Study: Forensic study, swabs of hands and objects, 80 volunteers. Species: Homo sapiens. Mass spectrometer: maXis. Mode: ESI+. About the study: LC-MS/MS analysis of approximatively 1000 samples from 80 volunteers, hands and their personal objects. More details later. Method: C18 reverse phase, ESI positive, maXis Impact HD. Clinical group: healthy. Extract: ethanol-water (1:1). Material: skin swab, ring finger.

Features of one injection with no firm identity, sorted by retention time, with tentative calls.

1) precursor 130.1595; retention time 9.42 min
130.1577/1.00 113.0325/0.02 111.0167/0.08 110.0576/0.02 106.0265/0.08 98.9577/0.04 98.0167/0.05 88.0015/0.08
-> Best ion formula, uncertain: C8H20N+. This scan alone may not settle the call.

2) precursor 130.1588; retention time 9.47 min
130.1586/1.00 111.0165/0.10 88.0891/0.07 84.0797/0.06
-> Best ion formula, uncertain: C8H20N+.

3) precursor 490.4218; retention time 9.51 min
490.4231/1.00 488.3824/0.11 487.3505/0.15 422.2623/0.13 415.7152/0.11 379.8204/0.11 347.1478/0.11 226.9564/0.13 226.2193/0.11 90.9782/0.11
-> Best ion formula, uncertain: C29H57NNaO3+. Another ion of the same compound would help confirm this.

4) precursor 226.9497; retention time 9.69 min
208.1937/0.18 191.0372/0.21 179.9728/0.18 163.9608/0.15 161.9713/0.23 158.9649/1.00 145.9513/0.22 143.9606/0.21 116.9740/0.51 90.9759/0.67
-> Reads as inorganic or metal-containing ion. This scan alone may not settle the call.

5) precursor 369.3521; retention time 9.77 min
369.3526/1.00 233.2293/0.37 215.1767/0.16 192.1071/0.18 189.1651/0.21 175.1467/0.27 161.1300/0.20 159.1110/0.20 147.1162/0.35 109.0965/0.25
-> Best ion formula, uncertain: C27H45+. Some main peaks are unassigned, so the spectrum may be mixed.

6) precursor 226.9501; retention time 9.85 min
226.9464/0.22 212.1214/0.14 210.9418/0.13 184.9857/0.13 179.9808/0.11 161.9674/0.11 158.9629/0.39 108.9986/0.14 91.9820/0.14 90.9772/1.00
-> Likely salt cluster ion: C3HO4F3Na3+. This scan alone may not settle the call.

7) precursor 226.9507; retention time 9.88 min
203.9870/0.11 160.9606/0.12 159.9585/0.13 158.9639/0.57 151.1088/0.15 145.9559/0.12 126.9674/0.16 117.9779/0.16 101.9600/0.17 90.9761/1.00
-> Reads as inorganic or metal-containing ion.

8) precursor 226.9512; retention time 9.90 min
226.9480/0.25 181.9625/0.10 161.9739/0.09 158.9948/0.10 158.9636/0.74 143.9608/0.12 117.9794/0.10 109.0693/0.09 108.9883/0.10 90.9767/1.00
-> Likely salt cluster ion: C3HO4F3Na3+.
